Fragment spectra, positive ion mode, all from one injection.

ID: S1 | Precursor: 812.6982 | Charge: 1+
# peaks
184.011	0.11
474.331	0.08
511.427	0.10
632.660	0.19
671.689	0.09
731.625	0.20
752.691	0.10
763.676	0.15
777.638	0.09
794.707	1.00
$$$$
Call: Tentative composition C48H94NO8+. A better scan would help confirm this. Observed at 1474 s.

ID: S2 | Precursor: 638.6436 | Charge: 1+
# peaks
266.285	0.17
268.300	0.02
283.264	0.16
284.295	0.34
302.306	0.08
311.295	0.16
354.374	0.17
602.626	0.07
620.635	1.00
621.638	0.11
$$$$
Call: Likely the lipid Cer 41:0;O2 (C41H83NO3, [M+H]+). Confidence 0.81. Observed at 1512 s.
Peak assignments: 266.285 C18H36N+ | 283.264 C18H35O2+ | 284.295 C18H38NO+ | 302.306 C18H40NO2+ | 311.295 C20H39O2+ | 354.374 C23H48NO+ | 602.626 C41H80NO+ loss of 2 H2O | 620.635 C41H82NO2+ loss of H2O

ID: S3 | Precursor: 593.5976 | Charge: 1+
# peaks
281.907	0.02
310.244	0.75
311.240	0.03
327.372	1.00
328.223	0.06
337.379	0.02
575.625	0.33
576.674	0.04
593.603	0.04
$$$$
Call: Tentative composition C38H77N2O2+. A better scan would help confirm this. Some main peaks are unassigned, so the spectrum may be mixed. Observed at 1434 s.

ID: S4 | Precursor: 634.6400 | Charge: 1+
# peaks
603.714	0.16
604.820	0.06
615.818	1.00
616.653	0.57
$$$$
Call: Composition C42H82NO2+; not identified further. What was isolated is the M+2 isotope of that ion. Observed at 1518 s.

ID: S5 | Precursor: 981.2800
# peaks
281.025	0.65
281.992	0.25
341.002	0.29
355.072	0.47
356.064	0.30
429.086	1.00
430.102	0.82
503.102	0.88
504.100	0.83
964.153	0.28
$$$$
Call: C45H51NNaO22+; most likely C45H51NO22 as [M+Na]+. No structure assigned. What was isolated is the M+1 isotope of that ion. Confidence 0.88. Observed at 1479 s.

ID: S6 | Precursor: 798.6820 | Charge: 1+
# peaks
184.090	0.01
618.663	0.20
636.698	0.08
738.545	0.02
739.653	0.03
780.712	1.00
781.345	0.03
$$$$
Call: Composition C47H92NO8+; not identified further. A better scan would help confirm this. Some main peaks are unassigned, so the spectrum may be mixed. Observed at 1439 s.

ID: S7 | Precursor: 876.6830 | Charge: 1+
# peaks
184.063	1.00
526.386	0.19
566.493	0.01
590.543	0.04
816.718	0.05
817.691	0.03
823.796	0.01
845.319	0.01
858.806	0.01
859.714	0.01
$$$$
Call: Tentative composition C52H95NO7P+. A better scan would help confirm this. Observed at 1423 s.

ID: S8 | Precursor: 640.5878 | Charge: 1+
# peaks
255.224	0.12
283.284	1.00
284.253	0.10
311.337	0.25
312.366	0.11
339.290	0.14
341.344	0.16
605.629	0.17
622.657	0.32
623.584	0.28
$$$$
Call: Tentative composition C39H78NO5+. Observed at 1460 s.

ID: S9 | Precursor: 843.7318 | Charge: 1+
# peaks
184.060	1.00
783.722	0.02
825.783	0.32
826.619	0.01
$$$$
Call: Tentative composition C49H100N2O6P+. A better scan would help confirm this. Observed at 1504 s.

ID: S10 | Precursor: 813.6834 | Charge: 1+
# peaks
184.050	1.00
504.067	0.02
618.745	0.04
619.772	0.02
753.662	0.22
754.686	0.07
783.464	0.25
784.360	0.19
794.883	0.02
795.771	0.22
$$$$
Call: Likely the lipid SM 42:2;O2 (C47H93N2O6P, [M+H]+). A better scan would help confirm this. Confidence 0.75. Observed at 1423 s.
Peak assignments: 753.662 C45H90N2O4P+ loss of C2H4O2 | 754.686 C46H93NO4P+ loss of CHNO2

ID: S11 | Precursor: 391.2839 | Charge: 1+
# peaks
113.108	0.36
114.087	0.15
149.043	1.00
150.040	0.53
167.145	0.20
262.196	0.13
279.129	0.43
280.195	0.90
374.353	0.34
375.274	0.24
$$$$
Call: Composition C24H39O4+; not identified further. A better scan would help confirm this. Some main peaks are unassigned, so the spectrum may be mixed. Observed at 1502 s.

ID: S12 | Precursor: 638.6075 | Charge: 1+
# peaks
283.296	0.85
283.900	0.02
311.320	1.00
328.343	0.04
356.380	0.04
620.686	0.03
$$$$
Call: Tentative composition C40H80NO4+. A better scan would help confirm this. Observed at 1421 s.

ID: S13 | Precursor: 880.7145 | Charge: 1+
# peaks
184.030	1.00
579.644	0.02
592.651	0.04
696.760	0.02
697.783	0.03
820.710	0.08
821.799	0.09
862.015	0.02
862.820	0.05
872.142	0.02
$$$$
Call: Tentative composition C52H99NO7P+. A better scan would help confirm this. Observed at 1457 s.

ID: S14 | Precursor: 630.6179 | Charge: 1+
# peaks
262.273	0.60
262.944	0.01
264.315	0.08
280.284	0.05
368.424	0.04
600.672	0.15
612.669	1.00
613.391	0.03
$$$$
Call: Composition C42H80NO2+; not identified further. A better scan would help confirm this. Some main peaks are unassigned, so the spectrum may be mixed. Observed at 1477 s.

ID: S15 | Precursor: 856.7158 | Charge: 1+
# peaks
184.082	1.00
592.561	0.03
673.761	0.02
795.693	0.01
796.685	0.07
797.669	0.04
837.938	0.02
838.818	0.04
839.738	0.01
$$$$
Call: Tentative composition C50H99NO7P+. A better scan would help confirm this. Observed at 1483 s.

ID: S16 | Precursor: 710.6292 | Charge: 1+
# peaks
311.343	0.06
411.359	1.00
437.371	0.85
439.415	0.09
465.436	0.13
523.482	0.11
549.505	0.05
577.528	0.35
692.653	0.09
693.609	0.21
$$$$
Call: Composition C43H84NO6+; not identified further. A better scan would help confirm this. Observed at 1528 s.

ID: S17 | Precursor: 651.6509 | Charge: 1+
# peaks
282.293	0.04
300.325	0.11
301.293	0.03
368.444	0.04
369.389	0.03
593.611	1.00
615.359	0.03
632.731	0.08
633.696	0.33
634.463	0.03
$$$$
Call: Reads as inorganic or metal-containing ion. A better scan would help confirm this. Confidence 0.78. Observed at 1436 s.

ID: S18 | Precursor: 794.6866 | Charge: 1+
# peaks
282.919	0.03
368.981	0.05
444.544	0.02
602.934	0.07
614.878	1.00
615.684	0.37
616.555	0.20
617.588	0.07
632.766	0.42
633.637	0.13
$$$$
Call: Composition C48H92NO7+; not identified further. A better scan would help confirm this. Some main peaks are unassigned, so the spectrum may be mixed. Observed at 1463 s.

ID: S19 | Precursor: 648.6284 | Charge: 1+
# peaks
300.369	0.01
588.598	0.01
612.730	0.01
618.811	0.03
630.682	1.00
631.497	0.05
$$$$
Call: Composition C42H82NO3+; not identified further. A better scan would help confirm this. Some main peaks are unassigned, so the spectrum may be mixed. Observed at 1468 s.

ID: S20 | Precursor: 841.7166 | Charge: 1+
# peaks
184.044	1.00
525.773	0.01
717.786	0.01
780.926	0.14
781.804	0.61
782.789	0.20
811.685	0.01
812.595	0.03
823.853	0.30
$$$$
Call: Tentative composition C49H98N2O6P+. A better scan would help confirm this. Observed at 1459 s.

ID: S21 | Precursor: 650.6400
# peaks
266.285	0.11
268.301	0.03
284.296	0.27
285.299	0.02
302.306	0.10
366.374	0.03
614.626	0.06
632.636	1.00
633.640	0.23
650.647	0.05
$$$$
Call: Tentatively the lipid Cer 42:1;O2 (C42H83NO3, [M+H]+). Confidence 0.66. Observed at 1483 s.
Peak assignments: 266.285 C18H36N+ | 284.296 C18H38NO+ | 302.306 C18H40NO2+ | 614.626 C42H80NO+ loss of 2 H2O | 632.636 C42H82NO2+ loss of H2O | 650.647 C42H84NO3+ precursor

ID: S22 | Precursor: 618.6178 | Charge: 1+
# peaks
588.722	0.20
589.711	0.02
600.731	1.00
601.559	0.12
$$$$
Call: Composition C41H80NO2+; not identified further. A better scan would help confirm this. Some main peaks are unassigned, so the spectrum may be mixed. Observed at 1492 s.

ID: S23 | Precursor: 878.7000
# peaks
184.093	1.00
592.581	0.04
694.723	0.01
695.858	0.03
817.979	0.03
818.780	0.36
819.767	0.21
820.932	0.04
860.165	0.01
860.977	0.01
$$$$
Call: Tentative composition C52H97NO7P+. A better scan would help confirm this. Observed at 1440 s.

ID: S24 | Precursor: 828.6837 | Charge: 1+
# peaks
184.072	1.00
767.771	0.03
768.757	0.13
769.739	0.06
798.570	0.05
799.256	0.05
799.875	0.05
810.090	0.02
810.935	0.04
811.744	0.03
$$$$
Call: Composition C48H95NO7P+; not identified further. Observed at 1447 s.

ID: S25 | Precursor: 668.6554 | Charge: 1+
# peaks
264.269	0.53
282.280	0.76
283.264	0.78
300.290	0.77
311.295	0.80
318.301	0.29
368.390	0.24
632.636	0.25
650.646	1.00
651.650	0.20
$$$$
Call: Likely the lipid Cer 42:0;O3 (C42H85NO4, [M+H]+). Confidence 0.75. Observed at 1489 s.
Peak assignments: 264.269 C18H34N+ | 282.280 C18H36NO+ | 283.264 C18H35O2+ | 300.290 C18H38NO2+ | 311.295 C20H39O2+ | 318.301 C18H40NO3+ | 368.390 C24H50NO+ | 632.636 C42H82NO2+ loss of 2 H2O | 650.646 C42H84NO3+ loss of H2O

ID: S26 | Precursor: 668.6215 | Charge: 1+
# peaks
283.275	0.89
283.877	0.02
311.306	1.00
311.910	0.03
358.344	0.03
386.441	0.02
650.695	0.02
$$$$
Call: Tentative composition C41H82NO5+. A better scan would help confirm this. Some main peaks are unassigned, so the spectrum may be mixed. Observed at 1418 s.

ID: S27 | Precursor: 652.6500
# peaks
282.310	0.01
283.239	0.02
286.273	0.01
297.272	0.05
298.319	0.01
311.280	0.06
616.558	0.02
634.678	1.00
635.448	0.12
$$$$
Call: Tentative composition C42H84NO3+. What was isolated is the M+2 isotope of that ion. Observed at 1521 s.

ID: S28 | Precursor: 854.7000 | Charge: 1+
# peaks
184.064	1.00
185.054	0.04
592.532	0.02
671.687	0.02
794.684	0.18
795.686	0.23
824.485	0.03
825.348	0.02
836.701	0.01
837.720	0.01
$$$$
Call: C50H97NO7P+; most likely C50H96NO7P as [M+H]+. No structure assigned. A better scan would help confirm this. Confidence 0.75. Observed at 1441 s.

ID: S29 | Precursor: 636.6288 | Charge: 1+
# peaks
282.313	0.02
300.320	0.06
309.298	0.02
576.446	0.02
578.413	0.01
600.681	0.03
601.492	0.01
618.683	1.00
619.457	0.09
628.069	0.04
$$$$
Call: Composition C41H82NO3+; not identified further. A better scan would help confirm this. Some main peaks are unassigned, so the spectrum may be mixed. Observed at 1494 s.

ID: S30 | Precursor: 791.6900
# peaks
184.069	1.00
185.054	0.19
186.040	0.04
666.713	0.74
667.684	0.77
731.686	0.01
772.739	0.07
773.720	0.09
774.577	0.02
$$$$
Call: Tentative composition C45H94N2O6P+. What was isolated is the M+2 isotope of that ion. Confidence 0.53. Observed at 1418 s.

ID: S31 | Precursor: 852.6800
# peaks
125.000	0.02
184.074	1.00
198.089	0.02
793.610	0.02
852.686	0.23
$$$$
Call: Likely the lipid PC O-42:4 (C50H94NO7P, [M+H]+). Confidence 0.78. Observed at 1447 s.
Peak assignments: 184.074 C5H15NO4P+ | 852.686 C50H95NO7P+ precursor

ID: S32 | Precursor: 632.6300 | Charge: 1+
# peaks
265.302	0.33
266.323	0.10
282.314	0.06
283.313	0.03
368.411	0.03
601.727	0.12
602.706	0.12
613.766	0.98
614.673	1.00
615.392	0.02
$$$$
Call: Composition C42H82NO2+; not identified further. A better scan would help confirm this. Some main peaks are unassigned, so the spectrum may be mixed. Observed at 1467 s.

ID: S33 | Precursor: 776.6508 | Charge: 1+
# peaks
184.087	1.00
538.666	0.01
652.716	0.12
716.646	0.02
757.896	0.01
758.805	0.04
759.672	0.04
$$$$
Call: Tentative composition C44H91NO7P+. A better scan would help confirm this. Observed at 1431 s.

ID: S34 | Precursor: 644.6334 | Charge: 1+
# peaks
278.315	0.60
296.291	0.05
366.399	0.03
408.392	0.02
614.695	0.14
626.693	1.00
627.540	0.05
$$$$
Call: Composition C43H82NO2+; not identified further. A better scan would help confirm this. Some main peaks are unassigned, so the spectrum may be mixed. Observed at 1484 s.

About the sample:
Sample origin: Homo sapiens
MS platform: LTQ Velos ETD
Method: LC-MS/MS lipidomics positive mode
Material: blood plasma
Clinical group: reference population, no known metabolic disease
Dataset: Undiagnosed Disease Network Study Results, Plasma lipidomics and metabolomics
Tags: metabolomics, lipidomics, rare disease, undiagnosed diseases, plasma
